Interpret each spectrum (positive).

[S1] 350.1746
[60.045] 79 [C2H6NO+]
[70.066] 494 [C4H8N+]
[84.081] 98 [C5H10N+]
[86.097] 349 [C5H12N+]
[87.055] 71 [C3H7N2O+]
[129.102] 71 [C6H13N2O+]
[141.102] 102 [C7H13N2O+]
[150.059] 99 [C5H12NO2S+]
[173.129] 999 [C8H17N2O2+ loss of C6H11NO3S]
[201.124] 123 [C9H17N2O3+ loss of C5H11NO2S]
Interpretation: Likely formula C14H27N3O5S ([M+H]+, ion C14H28N3O5S+). Class: Carboxylic acids and derivatives. tR 116 s.
Candidates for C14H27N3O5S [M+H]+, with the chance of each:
- 0.30 Ser-Ile-Met, CCC(C)C(NC(=O)C(N)CO)C(=O)NC(CCSC)C(=O)O
- 0.16 Ser-Leu-Met, CSCCC(NC(=O)C(CC(C)C)NC(=O)C(N)CO)C(=O)O
- 0.54 none of these

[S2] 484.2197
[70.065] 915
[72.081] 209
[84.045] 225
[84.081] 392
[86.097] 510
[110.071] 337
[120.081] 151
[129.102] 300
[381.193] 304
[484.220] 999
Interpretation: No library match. Ranked ion formulas (unconfirmed): C24H30N5O6+ (score 0.21, explains 92%). By mass alone: 129.102 C6H13N2O+, 120.081 C8H10N+, 110.071 C5H8N3+, 86.097 C5H12N+, 84.081 C5H10N+, 84.045 C4H6NO+, 72.081 C4H10N+, 70.065 C4H8N+. tR 132 s.

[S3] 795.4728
[70.065] 999 [C4H8N+]
[86.097] 910 [C5H12N+]
[98.060] 129 [C5H8NO+]
[141.102] 213 [C7H13N2O+]
[175.119] 418 [C6H15N4O2+]
[199.108] 160 [C9H15N2O3+]
[199.180] 504 [C11H23N2O+]
[227.102] 196 [C10H15N2O4+]
[227.175] 262 [C12H23N2O2+]
[795.474] 188 [C36H63N10O10+ precursor]
Interpretation: Ion formula probably C36H63N10O10+. This ion alone may not settle the call. tR 137 s.

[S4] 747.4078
[70.065] 162 [C4H8N+]
[84.081] 689 [C5H10N+]
[86.097] 846 [C5H12N+]
[129.102] 999 [C6H13N2O+]
[130.087] 166 [C6H12NO2+]
[146.064] 183 [C6H12NOS+]
[147.113] 196 [C6H15N2O2+]
[174.059] 615 [C7H12NO2S+]
[289.086] 607
[360.124] 236
Interpretation: Ion formula probably C32H59N8O10S+. Class: Polypeptides. tR 139 s.

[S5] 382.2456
[70.065] 197 [C4H8N+]
[72.081] 164 [C4H10N+]
[84.045] 170 [C4H6NO+]
[84.081] 308 [C5H10N+]
[86.097] 460 [C5H12N+]
[110.071] 999 [C5H8N3+]
[129.102] 225 [C6H13N2O+]
[178.134] 175 [C10H16N3+]
[223.156] 424 [C11H19N4O+ loss of C7H13NO3]
[251.150] 415 [C12H19N4O2+ loss of C6H13NO2]
Interpretation: [M+H]+ of C18H31N5O4; a weak lead is CCC(C)C(NC(=O)C(Cc1cnc[nH]1)NC(=O)C(N)CC(C)C)C(=O)O or something close to it. Class: Polypeptides. tR 124 s.

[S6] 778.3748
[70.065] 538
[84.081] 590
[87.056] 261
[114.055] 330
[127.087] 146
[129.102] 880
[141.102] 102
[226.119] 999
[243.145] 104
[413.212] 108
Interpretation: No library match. Formula: undetermined. By mass alone: 141.102 C7H13N2O+, 129.102 C6H13N2O+, 127.087 C6H11N2O+, 114.055 C5H8NO2+, 87.056 C3H7N2O+, 84.081 C5H10N+, 70.065 C4H8N+. tR 115 s.

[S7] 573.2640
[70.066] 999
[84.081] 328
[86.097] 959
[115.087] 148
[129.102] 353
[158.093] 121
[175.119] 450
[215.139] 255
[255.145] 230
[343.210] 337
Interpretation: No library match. Formula: undetermined. By mass alone: 158.093 C6H12N3O2+, 129.102 C6H13N2O+, 115.087 C5H11N2O+, 86.097 C5H12N+, 84.081 C5H10N+, 70.066 C4H8N+. tR 118 s.

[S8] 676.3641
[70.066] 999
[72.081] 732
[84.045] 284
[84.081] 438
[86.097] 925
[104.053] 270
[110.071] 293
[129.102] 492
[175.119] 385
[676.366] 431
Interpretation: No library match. Formula: undetermined. By mass alone: 129.102 C6H13N2O+, 110.071 C5H8N3+, 86.097 C5H12N+, 84.081 C5H10N+, 84.045 C4H6NO+, 72.081 C4H10N+, 70.066 C4H8N+. tR 139 s.

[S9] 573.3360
[70.065] 461 [C4H8N+]
[72.081] 174 [C4H10N+]
[84.045] 155 [C4H6NO+]
[84.081] 164 [C5H10N+]
[86.097] 999 [C5H12N+]
[116.070] 114 [C5H10NO2+]
[129.102] 183 [C6H13N2O+]
[175.119] 254 [C6H15N4O2+]
[185.092] 135 [C8H13N2O3+]
[573.337] 399 [C24H45N8O8+ precursor]
Interpretation: Ion formula probably C24H45N8O8+. tR 130 s.

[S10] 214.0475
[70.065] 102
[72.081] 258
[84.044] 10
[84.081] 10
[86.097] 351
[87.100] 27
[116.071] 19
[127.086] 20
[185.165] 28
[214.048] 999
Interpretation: Ion formula probably C10H9NNaO3+. The call may need more than this one scan. tR 142 s.

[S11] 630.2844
[70.065] 999 [C4H8N+]
[115.087] 182 [C5H11N2O+]
[140.082] 235 [C6H10N3O+]
[158.093] 162 [C6H12N3O2+]
[173.056] 277 [C6H9N2O4+]
[175.119] 512 [C6H15N4O2+]
[255.146] 442 [C11H19N4O3+]
[288.083] 186 [C10H14N3O7+]
[343.209] 400
[630.284] 307 [C24H40N9O11+ precursor]
Interpretation: Likely formula C24H39N9O11 ([M+H]+, ion C24H40N9O11+). tR 119 s.

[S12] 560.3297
[70.065] 510 [C4H8N+]
[72.081] 509 [C4H10N+]
[84.045] 208 [C4H6NO+]
[84.081] 214 [C5H10N+]
[86.097] 999 [C5H12N+]
[110.071] 210 [C5H8N3+]
[185.165] 299 [C10H21N2O+]
[213.160] 314 [C11H21N2O2+]
[215.139] 151 [C10H19N2O3+]
[243.134] 205 [C11H19N2O4+]
Interpretation: Ion formula probably C25H46N5O9+. The call may need more than this one scan. tR 142 s.

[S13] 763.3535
[70.065] 283 [C4H8N+]
[84.045] 142 [C4H6NO+]
[129.102] 165 [C6H13N2O+]
[132.053] 180 [C5H7N3Na+]
[260.113] 158
[271.080] 244
[317.133] 186
[416.203] 316
[498.236] 286
[763.355] 999 [C31H52N10NaO9S+ precursor]
Interpretation: Likely formula C31H52N10O9S ([M+Na]+, ion C31H52N10NaO9S+). Class: Carboxylic acids and derivatives. This ion alone may not settle the call. tR 139 s.

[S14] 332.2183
[70.066] 56 [C4H8N+]
[72.081] 169 [C4H10N+]
[74.060] 87 [C3H8NO+]
[86.097] 117 [C5H12N+]
[101.071] 148 [C4H9N2O+]
[128.107] 68 [C7H14NO+]
[129.102] 83 [C6H13N2O+]
[173.129] 999 [C8H17N2O2+ loss of C7H13NO3]
[187.145] 67 [C9H19N2O2+ loss of C6H11NO3]
[201.124] 195 [C9H17N2O3+ loss of C6H13NO2]
Interpretation: Likely formula C15H29N3O5 ([M+H]+, ion C15H30N3O5+). tR 122 s.
Candidates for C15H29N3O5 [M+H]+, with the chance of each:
- 0.20 Thr-Val-Leu, CC(C)CC(NC(=O)C(NC(=O)C(N)C(C)O)C(C)C)C(=O)O
- 0.14 Thr-Val-Ile, CCC(C)C(NC(=O)C(NC(=O)C(N)C(C)O)C(C)C)C(=O)O
- 0.66 none of these

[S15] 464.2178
[86.097] 999 [C5H12N+]
[150.059] 99 [C5H12NO2S+]
[157.061] 104 [C6H9N2O3+]
[173.129] 106 [C8H17N2O2+]
[174.087] 171 [C6H12N3O3+]
[184.072] 131 [C7H10N3O3+]
[202.082] 199 [C7H12N3O4+]
[263.143] 117 [C11H23N2O3S+]
[297.155] 162 [C13H21N4O4+ loss of C5H13NO3S]
[315.166] 177 [C13H23N4O5+ loss of C5H11NO2S]
Interpretation: Likely formula C18H33N5O7S ([M+H]+, ion C18H34N5O7S+). Class: Polypeptides. tR 121 s.
Candidates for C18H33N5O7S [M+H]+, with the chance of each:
- 0.10 CCC(C)C(NC(=O)C(CO)NC(=O)C(N)CC(N)=O)C(=O)NC(CCSC)C(=O)O (in silico)
- 0.06 CSCCC(NC(=O)C(CC(C)C)NC(=O)C(CO)NC(=O)C(N)CC(N)=O)C(=O)O (in silico)
- 0.84 none of these

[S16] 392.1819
[70.065] 368 [C4H8N+]
[72.081] 164 [C4H10N+]
[84.081] 165 [C5H10N+]
[86.097] 423 [C5H12N+]
[102.055] 168 [C4H8NO2+]
[116.071] 990 [C5H10NO2+]
[120.081] 999 [C8H10N+]
[129.102] 152 [C6H13N2O+]
[249.124] 422 [C13H17N2O3+ loss of C6H9NO3]
[277.118] 213 [C14H17N2O4+ loss of C5H9NO2]
Interpretation: Likely Phe-Glu-Pro, NC(Cc1ccccc1)C(=O)NC(CCC(=O)O)C(=O)N1CCCC1C(=O)O or a close isomer (C19H25N3O6, [M+H]+). Class: Carboxylic acids and derivatives. tR 125 s.
Candidates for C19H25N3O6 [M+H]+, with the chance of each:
- 0.78 Phe-Glu-Pro, NC(Cc1ccccc1)C(=O)NC(CCC(=O)O)C(=O)N1CCCC1C(=O)O
- 0.22 none of these

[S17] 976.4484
[70.065] 634 [C4H8N+]
[115.087] 152 [C5H11N2O+]
[116.071] 98 [C5H10NO2+]
[120.081] 999 [C8H10N+]
[140.082] 184 [C6H10N3O+]
[158.093] 115 [C6H12N3O2+]
[175.119] 448 [C6H15N4O2+]
[255.145] 258 [C11H19N4O3+]
[272.173] 82 [C11H22N5O3+]
[343.209] 255
Interpretation: [M+H]+ of C41H61N13O15; a weak lead is CC(N)C(=O)NCC(=O)NC(Cc1ccccc1)C(=O)NC(C)C(=O)NCC(=O)NC(CC(=O)O)C(=O)NC(CC(=O)O)C(=O)NC(C)C(=O)N1CCCC1C(=O)NC(CCCN=C(N)N)C(=O)O or something close to it. tR 128 s.
Candidates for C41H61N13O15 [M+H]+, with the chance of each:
- 0.29 CC(N)C(=O)NCC(=O)NC(Cc1ccccc1)C(=O)NC(C)C(=O)NCC(=O)NC(CC(=O)O)C(=O)NC(CC(=O)O)C(=O)NC(C)C(=O)N1CCCC1C(=O)NC(CCCN=C(N)N)C(=O)O
- 0.71 none of these

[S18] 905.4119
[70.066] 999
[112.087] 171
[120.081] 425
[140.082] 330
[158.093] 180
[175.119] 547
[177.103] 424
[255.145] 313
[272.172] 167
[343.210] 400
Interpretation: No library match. Formula: undetermined. By mass alone: 158.093 C6H12N3O2+, 140.082 C6H10N3O+, 120.081 C8H10N+, 112.087 C5H10N3+, 70.066 C4H8N+. tR 118 s.

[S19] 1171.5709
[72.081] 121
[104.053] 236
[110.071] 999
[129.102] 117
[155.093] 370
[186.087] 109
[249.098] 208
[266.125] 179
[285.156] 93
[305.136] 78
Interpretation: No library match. Formula: undetermined. By mass alone: 155.093 C6H11N4O+, 129.102 C6H13N2O+, 110.071 C5H8N3+, 72.081 C4H10N+. tR 136 s.

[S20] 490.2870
[70.066] 438 [C4H8N+]
[72.081] 487 [C4H10N+]
[86.097] 999 [C5H12N+]
[130.086] 312 [C6H12NO2+]
[143.118] 732 [C7H15N2O+]
[171.113] 283 [C8H15N2O2+]
[185.092] 508 [C8H13N2O3+]
[242.114] 566 [C10H16N3O4+]
[260.124] 293 [C10H18N3O5+]
[345.213] 229 [C15H29N4O5+ loss of C6H11NO3]
Interpretation: Likely formula C21H39N5O8 ([M+H]+, ion C21H40N5O8+). tR 135 s.

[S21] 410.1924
[70.065] 68 [C4H8N+]
[84.081] 76 [C5H10N+]
[86.097] 467 [C5H12N+]
[136.076] 197 [C8H10NO+]
[141.102] 85 [C7H13N2O+]
[165.055] 122 [C9H9O3+]
[182.081] 168 [C9H12NO3+]
[183.113] 112 [C9H15N2O2+]
[201.124] 999 [C9H17N2O3+]
[229.119] 114 [C10H17N2O4+ loss of C9H11NO3]
Interpretation: [M+H]+ of C19H27N3O7; a weak lead is Asp-Ile-Tyr, CCC(C)C(NC(=O)C(N)CC(=O)O)C(=O)NC(Cc1ccc(O)cc1)C(=O)O or something close to it. Class: Polypeptides. tR 137 s.
Candidates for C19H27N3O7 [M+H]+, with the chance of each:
- 0.32 Asp-Ile-Tyr, CCC(C)C(NC(=O)C(N)CC(=O)O)C(=O)NC(Cc1ccc(O)cc1)C(=O)O
- 0.08 Asp-Leu-Tyr, CC(C)CC(NC(=O)C(N)CC(=O)O)C(=O)NC(Cc1ccc(O)cc1)C(=O)O
- 0.60 none of these

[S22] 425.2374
[70.065] 110 [C4H8N+]
[72.081] 74 [C4H10N+]
[84.081] 88 [C5H10N+]
[86.097] 205 [C5H12N+]
[211.105] 216 [C8H16N2NaO3+]
[278.184] 386 [C13H25N3NaO2+ loss of C5H9NO4]
[306.179] 141 [C14H25N3NaO3+ loss of C4H9NO3]
[324.189] 417 [C14H27N3NaO4+ loss of C4H7NO2]
[363.237] 185 [C17H32N4NaO3+ loss of CH2O3]
[425.237] 999 [C18H34N4NaO6+ precursor]
Interpretation: Likely formula C18H34N4O6 ([M+Na]+, ion C18H34N4NaO6+). tR 145 s.

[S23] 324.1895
[70.065] 196 [C4H8N+]
[72.081] 143 [C4H10N+]
[84.045] 119 [C4H6NO+]
[84.081] 260 [C5H10N+]
[86.097] 504 [C5H12N+]
[110.071] 127 [C5H8N3+]
[129.102] 149 [C6H13N2O+ loss of C8H14NNaO3]
[154.084] 145 [C6H13NNaO2+ loss of C8H14N2O2]
[211.105] 597 [C8H16N2NaO3+ loss of C6H11NO]
[324.189] 999 [C14H27N3NaO4+ precursor]
Interpretation: Likely formula C14H27N3O4 ([M+Na]+, ion C14H27N3NaO4+). tR 126 s.

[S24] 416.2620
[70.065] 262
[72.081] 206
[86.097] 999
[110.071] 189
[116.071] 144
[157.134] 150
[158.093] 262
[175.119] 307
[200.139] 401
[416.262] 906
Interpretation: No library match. Ranked ion formulas (unconfirmed): C17H34N7O5+ (score 0.34, explains 100%). By mass alone: 158.093 C6H12N3O2+, 157.134 C8H17N2O+, 116.071 C5H10NO2+, 110.071 C5H8N3+, 86.097 C5H12N+, 72.081 C4H10N+, 70.065 C4H8N+. tR 135 s.

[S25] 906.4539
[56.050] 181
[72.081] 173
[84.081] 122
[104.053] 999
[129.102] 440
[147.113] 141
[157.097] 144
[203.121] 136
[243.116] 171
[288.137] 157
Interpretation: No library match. Formula: undetermined. By mass alone: 157.097 C7H13N2O2+, 147.113 C6H15N2O2+, 129.102 C6H13N2O+, 84.081 C5H10N+, 72.081 C4H10N+, 56.050 C3H6N+. tR 145 s.

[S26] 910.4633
[60.056] 96
[70.065] 294 [C4H8N+]
[72.081] 553 [C4H10N+]
[116.071] 144 [C5H10NO2+]
[120.081] 214 [C8H10N+]
[158.093] 137 [C6H12N3O2+]
[175.119] 398 [C6H15N4O2+]
[185.092] 143 [C8H13N2O3+]
[207.113] 999 [C11H15N2O2+]
[235.108] 425 [C12H15N2O3+]
Interpretation: Likely formula C39H63N11O14 ([M+H]+, ion C39H64N11O14+). Class: Polypeptides. tR 138 s.

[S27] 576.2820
[56.050] 223 [C3H6N+]
[70.065] 802 [C4H8N+]
[72.081] 506 [C4H10N+]
[84.081] 452 [C5H10N+]
[86.097] 999 [C5H12N+]
[104.053] 747 [C4H10NS+]
[110.072] 429 [C5H8N3+]
[129.102] 430 [C6H13N2O+]
[157.134] 649 [C8H17N2O+]
[185.129] 411 [C9H17N2O2+]
Interpretation: Ion formula probably C23H42N7O8S+. tR 127 s.

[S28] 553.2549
[70.065] 999 [C4H8N+]
[72.081] 195 [C4H10N+]
[110.071] 996 [C5H8N3+]
[155.093] 310 [C6H11N4O+]
[171.113] 272 [C8H15N2O2+]
[199.108] 312
[207.113] 181 [C11H15N2O2+]
[249.098] 200 [C11H13N4O3+]
[266.125] 245 [C11H16N5O3+]
[318.166] 377 [C13H24N3O6+]
Interpretation: Ion formula probably C23H37N8O6S+. tR 137 s.

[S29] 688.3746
[70.065] 789 [C4H8N+]
[72.081] 429 [C4H10N+]
[84.081] 435 [C5H10N+]
[86.097] 999 [C5H12N+]
[110.071] 220 [C5H8N3+]
[129.102] 449 [C6H13N2O+]
[147.113] 222 [C6H15N2O2+]
[159.092] 732 [C10H11N2+]
[200.140] 442 [C9H18N3O2+]
[688.378] 341 [C30H51N9NaO8+ precursor]
Interpretation: Likely formula C30H51N9O8 ([M+Na]+, ion C30H51N9NaO8+). This ion alone may not settle the call. tR 146 s.

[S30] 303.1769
[70.065] 384 [C4H8N+]
[72.081] 500 [C4H10N+]
[84.081] 257 [C5H10N+]
[86.097] 421 [C5H12N+]
[110.071] 265 [C5H8N3+ loss of C6H15N3O4]
[116.071] 187 [C5H10NO2+ loss of C6H13N5O2]
[143.118] 165 [C7H15N2O+ loss of C4H8N4O3]
[158.093] 391 [C6H12N3O2+ loss of C5H11N3O2]
[175.119] 628 [C6H15N4O2+ loss of C5H8N2O2]
[303.177] 999 [C11H23N6O4+ precursor]
Interpretation: Ion formula probably C11H23N6O4+. tR 134 s.

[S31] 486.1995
[70.065] 999 [C4H8N+]
[72.081] 366 [C4H10N+]
[84.045] 241 [C4H6NO+]
[84.081] 422 [C5H10N+]
[86.097] 647 [C5H12N+]
[110.071] 195 [C5H8N3+]
[129.102] 326 [C6H13N2O+]
[242.075] 715
[355.160] 465 [C13H24N4NaO6+ loss of C5H9NOS]
[486.199] 778 [C18H33N5NaO7S+ precursor]
Interpretation: Likely formula C18H33N5O7S ([M+Na]+, ion C18H33N5NaO7S+). This ion alone may not settle the call. tR 123 s.

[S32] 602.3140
[72.081] 586 [C4H10N+]
[84.081] 401 [C5H10N+]
[86.097] 999 [C5H12N+]
[102.055] 371 [C4H8NO2+]
[115.050] 308 [C4H7N2O2+]
[129.102] 529 [C6H13N2O+]
[201.088] 366 [C8H13N2O4+]
[228.135] 375 [C10H18N3O3+]
[258.108] 317 [C10H16N3O5+]
[315.130] 410
Interpretation: Likely formula C25H43N7O10 ([M+H]+, ion C25H44N7O10+). A better scan would help confirm this. tR 117 s.

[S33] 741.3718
[72.081] 129 [C4H10N+]
[104.053] 77 [C4H10NS+]
[110.071] 999 [C5H8N3+]
[155.093] 418 [C6H11N4O+]
[248.114] 90
[249.098] 236
[266.125] 257
[285.156] 121
[288.108] 74
[422.216] 78
Interpretation: Likely formula C31H52N10O9S ([M+H]+, ion C31H53N10O9S+). Class: Carboxylic acids and derivatives. tR 139 s.

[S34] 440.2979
[70.065] 432 [C4H8N+]
[72.081] 218 [C4H10N+]
[86.097] 379 [C5H12N+]
[120.081] 312 [C8H10N+]
[169.108] 214 [C7H13N4O+]
[197.103] 310 [C8H13N4O2+]
[299.219] 396 [C13H27N6O2+ loss of C7H11NO2]
[327.214] 222 [C14H27N6O3+ loss of C6H11NO]
[412.303] 999 [C19H38N7O3+ loss of CO]
[440.299] 621 [C20H38N7O4+ precursor]
Interpretation: Ion formula probably C20H38N7O4+. This ion alone may not settle the call. tR 130 s.

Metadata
Sample origin: Mus musculus
Mass spectrometer: Q Exactive
Preparation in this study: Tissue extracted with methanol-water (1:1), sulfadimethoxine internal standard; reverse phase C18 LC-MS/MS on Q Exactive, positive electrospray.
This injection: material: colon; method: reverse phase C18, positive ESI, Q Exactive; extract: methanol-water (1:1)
Project: ABX 3D Mouse Plates 1-16
